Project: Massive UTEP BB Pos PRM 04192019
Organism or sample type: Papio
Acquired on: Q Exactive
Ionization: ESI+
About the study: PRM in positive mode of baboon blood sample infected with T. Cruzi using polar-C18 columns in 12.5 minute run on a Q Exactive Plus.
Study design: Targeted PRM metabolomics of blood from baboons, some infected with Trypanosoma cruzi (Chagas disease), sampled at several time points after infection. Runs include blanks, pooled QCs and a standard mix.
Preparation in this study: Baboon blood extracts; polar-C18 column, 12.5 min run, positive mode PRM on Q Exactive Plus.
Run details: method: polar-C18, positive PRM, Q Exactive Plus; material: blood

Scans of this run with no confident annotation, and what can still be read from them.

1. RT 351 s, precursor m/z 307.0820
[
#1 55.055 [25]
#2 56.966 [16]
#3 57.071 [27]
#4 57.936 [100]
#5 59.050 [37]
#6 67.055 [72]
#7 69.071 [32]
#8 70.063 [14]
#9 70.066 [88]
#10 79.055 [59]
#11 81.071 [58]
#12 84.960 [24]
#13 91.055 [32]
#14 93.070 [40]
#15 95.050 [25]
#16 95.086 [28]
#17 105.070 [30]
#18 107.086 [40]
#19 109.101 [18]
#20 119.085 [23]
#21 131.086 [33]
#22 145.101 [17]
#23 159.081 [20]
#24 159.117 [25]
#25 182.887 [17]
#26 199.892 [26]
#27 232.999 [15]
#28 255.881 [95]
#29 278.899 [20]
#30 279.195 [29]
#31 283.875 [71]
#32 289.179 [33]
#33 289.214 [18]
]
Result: By mass alone: 109.101 C8H13+, 107.086 C8H11+, 105.070 C8H9+, 95.086 C7H11+, 93.070 C7H9+, 91.055 C7H7+, 81.071 C6H9+, 79.055 C6H7+, 70.066 C4H8N+, 69.071 C5H9+, 67.055 C5H7+, 59.050 C3H7O+, 57.071 C4H9+, 55.055 C4H7+. Commonly read as 91.055 (benzyl or tropylium), 70.066 (proline immonium), though other structures fit.

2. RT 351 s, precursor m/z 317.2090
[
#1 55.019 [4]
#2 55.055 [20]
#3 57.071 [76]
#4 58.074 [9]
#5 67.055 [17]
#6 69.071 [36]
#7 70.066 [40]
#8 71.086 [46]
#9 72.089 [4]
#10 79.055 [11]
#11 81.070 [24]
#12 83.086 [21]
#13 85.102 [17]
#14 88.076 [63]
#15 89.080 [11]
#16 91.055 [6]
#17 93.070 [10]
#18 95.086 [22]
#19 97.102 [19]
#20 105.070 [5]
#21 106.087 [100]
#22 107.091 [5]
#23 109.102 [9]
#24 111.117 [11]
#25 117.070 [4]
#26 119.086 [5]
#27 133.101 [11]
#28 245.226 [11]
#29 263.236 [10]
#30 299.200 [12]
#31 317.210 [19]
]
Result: Precursor loses H2O to 299.200. By mass alone: 133.101 C10H13+, 111.117 C8H15+, 109.102 C8H13+, 106.087 C4H12NO2+, 105.070 C8H9+, 97.102 C7H13+, 95.086 C7H11+, 93.070 C7H9+, 91.055 C7H7+, 88.076 C4H10NO+, 85.102 C6H13+, 83.086 C6H11+, 81.070 C6H9+, 79.055 C6H7+, 71.086 C5H11+, 70.066 C4H8N+, 69.071 C5H9+, 67.055 C5H7+, 57.071 C4H9+, 55.055 C4H7+. Commonly read as 70.066 (proline immonium), though other structures fit.

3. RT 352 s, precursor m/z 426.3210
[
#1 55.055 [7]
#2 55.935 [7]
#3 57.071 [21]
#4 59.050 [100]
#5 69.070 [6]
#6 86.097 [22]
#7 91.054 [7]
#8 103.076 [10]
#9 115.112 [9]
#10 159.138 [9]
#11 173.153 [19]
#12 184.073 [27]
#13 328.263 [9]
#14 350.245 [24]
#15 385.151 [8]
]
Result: The ion is C24H44NO5+. This scan alone may not settle the call. (p = 0.94).
Peaks:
- m/z 55.055 C4H7+
- m/z 57.071 C4H9+
- m/z 59.050 C3H7O+
- m/z 69.070 C5H9+
- m/z 91.054 C7H7+
- m/z 103.076 C5H11O2+
- m/z 115.112 C7H15O+
- m/z 159.138 C9H19O2+
- m/z 173.153 C10H21O2+
- m/z 328.263 C22H34NO+ (C2H10O4 lost)

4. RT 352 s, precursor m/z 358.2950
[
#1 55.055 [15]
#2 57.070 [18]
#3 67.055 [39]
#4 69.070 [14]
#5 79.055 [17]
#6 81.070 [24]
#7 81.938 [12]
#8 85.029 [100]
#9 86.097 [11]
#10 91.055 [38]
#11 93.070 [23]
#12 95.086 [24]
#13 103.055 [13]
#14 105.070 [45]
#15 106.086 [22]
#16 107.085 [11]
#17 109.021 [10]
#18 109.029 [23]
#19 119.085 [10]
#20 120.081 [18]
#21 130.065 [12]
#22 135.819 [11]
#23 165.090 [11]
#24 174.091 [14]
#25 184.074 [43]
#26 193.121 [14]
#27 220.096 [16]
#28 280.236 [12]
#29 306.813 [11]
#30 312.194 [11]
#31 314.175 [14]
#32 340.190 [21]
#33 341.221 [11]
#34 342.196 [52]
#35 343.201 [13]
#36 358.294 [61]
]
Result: By mass alone: 106.086 C4H12NO2+, 105.070 C8H9+, 103.055 C8H7+, 95.086 C7H11+, 93.070 C7H9+, 91.055 C7H7+, 86.097 C5H12N+, 85.029 C4H5O2+, 81.070 C6H9+, 79.055 C6H7+, 69.070 C5H9+, 67.055 C5H7+, 57.070 C4H9+, 55.055 C4H7+. Commonly read as 91.055 (benzyl or tropylium), though other structures fit.

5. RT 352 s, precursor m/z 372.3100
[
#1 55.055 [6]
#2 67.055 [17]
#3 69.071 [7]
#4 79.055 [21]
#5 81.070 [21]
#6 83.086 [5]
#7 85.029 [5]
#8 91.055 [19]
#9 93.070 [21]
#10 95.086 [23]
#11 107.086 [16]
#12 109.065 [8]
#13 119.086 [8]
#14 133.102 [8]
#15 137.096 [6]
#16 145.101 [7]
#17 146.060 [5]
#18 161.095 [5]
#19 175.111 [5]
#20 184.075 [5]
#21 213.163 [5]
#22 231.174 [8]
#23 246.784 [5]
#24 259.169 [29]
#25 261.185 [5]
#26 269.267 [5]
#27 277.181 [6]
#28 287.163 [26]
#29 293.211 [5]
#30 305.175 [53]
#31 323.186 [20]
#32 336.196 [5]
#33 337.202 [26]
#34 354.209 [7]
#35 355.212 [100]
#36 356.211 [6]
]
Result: The ion is C21H42NO4+. This scan alone may not settle the call. Much of the strong signal is not assigned to this ion.

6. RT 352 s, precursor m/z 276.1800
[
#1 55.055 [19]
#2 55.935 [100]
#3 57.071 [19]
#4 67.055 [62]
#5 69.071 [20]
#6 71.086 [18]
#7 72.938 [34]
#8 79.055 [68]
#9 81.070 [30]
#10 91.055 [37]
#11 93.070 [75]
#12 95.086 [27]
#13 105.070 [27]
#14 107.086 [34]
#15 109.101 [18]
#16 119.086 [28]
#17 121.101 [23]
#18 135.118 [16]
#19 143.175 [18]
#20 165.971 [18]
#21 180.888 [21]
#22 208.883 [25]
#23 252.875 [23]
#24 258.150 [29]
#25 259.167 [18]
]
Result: Best ion formula, uncertain: C13H26NO5+. This scan alone may not settle the call. (p = 0.80).
Peaks:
- m/z 55.055 C4H7+
- m/z 57.071 C4H9+
- m/z 67.055 C5H7+
- m/z 69.071 C5H9+
- m/z 71.086 C5H11+
- m/z 79.055 C6H7+ (C7H19NO5 lost)
- m/z 81.070 C6H9+ (C7H17NO5 lost)
- m/z 91.055 C7H7+ (C6H19NO5 lost)
- m/z 93.070 C7H9+ (C6H17NO5 lost)
- m/z 95.086 C7H11+ (C6H15NO5 lost)
- m/z 105.070 C8H9+ (C5H17NO5 lost)
- m/z 107.086 C8H11+ (C5H15NO5 lost)
- m/z 109.101 C8H13+ (C5H13NO5 lost)
- m/z 119.086 C9H11+ (C4H15NO5 lost)
- m/z 121.101 C9H13+ (C4H13NO5 lost)
- m/z 135.118 C10H15+ (C3H11NO5 lost)

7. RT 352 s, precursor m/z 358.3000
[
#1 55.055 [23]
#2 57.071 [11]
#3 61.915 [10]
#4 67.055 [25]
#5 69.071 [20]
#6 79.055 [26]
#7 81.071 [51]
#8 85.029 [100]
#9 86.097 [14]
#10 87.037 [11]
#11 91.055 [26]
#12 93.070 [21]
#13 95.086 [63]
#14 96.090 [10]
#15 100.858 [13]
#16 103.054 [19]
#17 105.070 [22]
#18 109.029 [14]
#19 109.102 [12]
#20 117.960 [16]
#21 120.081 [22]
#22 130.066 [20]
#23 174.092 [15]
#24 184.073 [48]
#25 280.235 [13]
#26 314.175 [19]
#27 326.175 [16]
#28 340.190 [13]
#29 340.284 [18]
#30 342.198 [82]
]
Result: By mass alone: 130.066 C9H8N+, 120.081 C8H10N+, 109.102 C8H13+, 103.054 C8H7+, 95.086 C7H11+, 93.070 C7H9+, 91.055 C7H7+, 86.097 C5H12N+, 85.029 C4H5O2+, 81.071 C6H9+, 79.055 C6H7+, 69.071 C5H9+, 67.055 C5H7+, 57.071 C4H9+, 55.055 C4H7+. Commonly read as 130.066 (indole methylene), 120.081 (phenylalanine immonium), 91.055 (benzyl or tropylium), though other structures fit.

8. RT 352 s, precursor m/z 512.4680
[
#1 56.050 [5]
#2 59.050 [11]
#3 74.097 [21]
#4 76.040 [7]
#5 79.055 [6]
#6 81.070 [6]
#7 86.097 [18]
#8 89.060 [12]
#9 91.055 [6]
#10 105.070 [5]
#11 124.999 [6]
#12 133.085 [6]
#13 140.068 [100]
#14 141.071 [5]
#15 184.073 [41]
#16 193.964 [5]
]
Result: By mass alone: 105.070 C8H9+, 91.055 C7H7+, 89.060 C4H9O2+, 86.097 C5H12N+, 81.070 C6H9+, 79.055 C6H7+, 76.040 C2H6NO2+, 74.097 C4H12N+, 59.050 C3H7O+.

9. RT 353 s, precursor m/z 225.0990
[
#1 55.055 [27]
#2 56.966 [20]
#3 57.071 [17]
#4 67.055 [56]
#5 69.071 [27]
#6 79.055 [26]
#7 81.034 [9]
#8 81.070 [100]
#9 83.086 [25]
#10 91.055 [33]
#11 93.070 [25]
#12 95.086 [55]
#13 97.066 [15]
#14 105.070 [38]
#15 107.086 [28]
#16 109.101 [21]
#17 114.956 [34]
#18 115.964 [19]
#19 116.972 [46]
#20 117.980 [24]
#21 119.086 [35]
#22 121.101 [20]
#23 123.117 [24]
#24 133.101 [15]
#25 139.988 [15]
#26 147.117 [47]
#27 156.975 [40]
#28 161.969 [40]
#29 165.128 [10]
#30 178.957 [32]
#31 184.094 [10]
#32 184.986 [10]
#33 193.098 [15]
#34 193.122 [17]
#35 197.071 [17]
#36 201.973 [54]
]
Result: By mass alone: 119.086 C9H11+, 107.086 C8H11+, 105.070 C8H9+, 95.086 C7H11+, 93.070 C7H9+, 91.055 C7H7+, 83.086 C6H11+, 81.070 C6H9+, 79.055 C6H7+, 69.071 C5H9+, 67.055 C5H7+, 57.071 C4H9+, 55.055 C4H7+. Commonly read as 91.055 (benzyl or tropylium), though other structures fit. Candidate ion formulas, none certain: C9H13N4O3+ (60% of fragment height).

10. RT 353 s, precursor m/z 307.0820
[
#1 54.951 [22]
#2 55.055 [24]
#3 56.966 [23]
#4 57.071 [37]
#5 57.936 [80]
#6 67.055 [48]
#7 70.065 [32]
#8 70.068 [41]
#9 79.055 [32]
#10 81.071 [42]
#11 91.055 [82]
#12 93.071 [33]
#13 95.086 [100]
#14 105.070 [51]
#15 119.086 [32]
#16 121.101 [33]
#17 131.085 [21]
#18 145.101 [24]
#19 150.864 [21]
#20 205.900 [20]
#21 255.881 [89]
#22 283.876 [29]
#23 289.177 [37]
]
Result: Best ion formula, uncertain: C16H11N4O3+. This spectrum alone may not be enough to confirm it.

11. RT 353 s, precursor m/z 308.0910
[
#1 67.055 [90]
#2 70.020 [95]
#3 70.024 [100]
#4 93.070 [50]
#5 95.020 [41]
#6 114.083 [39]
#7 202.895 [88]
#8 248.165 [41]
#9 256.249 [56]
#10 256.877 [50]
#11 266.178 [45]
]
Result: Best ion formula, uncertain: C16H15NNaO4+. Another ion of the same compound would help confirm this.

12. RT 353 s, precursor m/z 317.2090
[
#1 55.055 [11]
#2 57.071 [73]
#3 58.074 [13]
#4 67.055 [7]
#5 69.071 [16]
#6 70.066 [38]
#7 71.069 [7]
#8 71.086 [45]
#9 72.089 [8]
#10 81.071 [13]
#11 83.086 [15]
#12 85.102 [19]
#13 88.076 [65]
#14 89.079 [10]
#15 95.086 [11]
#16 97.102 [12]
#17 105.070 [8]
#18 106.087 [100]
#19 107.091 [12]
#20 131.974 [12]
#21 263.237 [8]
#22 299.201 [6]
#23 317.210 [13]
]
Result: Candidate ion formulas, none certain: C15H29N2O5+ (76% of fragment height). The first would be C15H28N2O5 as [M+H]+. Under C15H29N2O5+: peaks explained: 106.087 C4H12NO2+, 105.070 C8H9+, 97.102 C7H13+, 95.086 C7H11+, 88.076 C4H10NO+, 85.102 C6H13+, 83.086 C6H11+, 81.071 C6H9+, 71.086 C5H11+, 70.066 C4H8N+, 69.071 C5H9+, 67.055 C5H7+, 57.071 C4H9+, 55.055 C4H7+.

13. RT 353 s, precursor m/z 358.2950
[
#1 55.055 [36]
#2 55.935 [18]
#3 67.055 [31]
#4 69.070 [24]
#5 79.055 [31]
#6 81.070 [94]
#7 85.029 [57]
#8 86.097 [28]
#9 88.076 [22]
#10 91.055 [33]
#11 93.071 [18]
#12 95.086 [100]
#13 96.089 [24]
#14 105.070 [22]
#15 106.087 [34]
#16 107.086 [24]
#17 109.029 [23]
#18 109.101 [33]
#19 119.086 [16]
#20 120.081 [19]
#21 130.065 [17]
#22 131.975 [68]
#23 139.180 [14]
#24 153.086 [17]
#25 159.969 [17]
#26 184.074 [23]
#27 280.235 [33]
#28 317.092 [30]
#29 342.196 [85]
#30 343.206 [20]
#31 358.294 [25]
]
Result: Best ion formula, uncertain: C20H40NO4+. (p = 0.58).
Peaks:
- m/z 55.055 C4H7+
- m/z 67.055 C5H7+
- m/z 69.070 C5H9+
- m/z 79.055 C6H7+
- m/z 81.070 C6H9+
- m/z 85.029 C4H5O2+
- m/z 91.055 C7H7+
- m/z 93.071 C7H9+
- m/z 95.086 C7H11+
- m/z 105.070 C8H9+
- m/z 107.086 C8H11+
- m/z 109.029 C6H5O2+
- m/z 109.101 C8H13+
- m/z 119.086 C9H11+
- m/z 358.294 precursor

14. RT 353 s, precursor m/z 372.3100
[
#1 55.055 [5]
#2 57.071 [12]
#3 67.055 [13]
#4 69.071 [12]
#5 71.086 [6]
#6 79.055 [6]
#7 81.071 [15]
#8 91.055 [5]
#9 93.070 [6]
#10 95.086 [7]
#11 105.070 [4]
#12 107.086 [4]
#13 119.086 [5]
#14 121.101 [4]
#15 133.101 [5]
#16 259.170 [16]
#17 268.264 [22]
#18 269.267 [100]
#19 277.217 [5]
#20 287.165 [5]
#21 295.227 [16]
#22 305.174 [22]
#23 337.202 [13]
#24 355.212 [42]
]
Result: Best ion formula, uncertain: C21H42NO4+. This scan alone may not settle the call.

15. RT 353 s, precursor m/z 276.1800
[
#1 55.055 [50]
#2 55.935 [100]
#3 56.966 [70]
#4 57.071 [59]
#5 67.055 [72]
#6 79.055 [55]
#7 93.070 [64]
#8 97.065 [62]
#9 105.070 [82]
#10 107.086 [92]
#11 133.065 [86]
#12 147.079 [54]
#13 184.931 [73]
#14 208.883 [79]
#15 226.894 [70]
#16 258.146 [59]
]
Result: Best ion formula, uncertain: C13H26NO5+. This scan alone may not settle the call. (p = 0.80).
Peaks:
- m/z 55.055 C4H7+
- m/z 57.071 C4H9+
- m/z 67.055 C5H7+
- m/z 79.055 C6H7+ (C7H19NO5 lost)
- m/z 93.070 C7H9+ (C6H17NO5 lost)
- m/z 97.065 C6H9O+ (C7H17NO4 lost)
- m/z 105.070 C8H9+ (C5H17NO5 lost)
- m/z 107.086 C8H11+ (C5H15NO5 lost)
- m/z 133.065 C9H9O+ (C4H17NO4 lost)
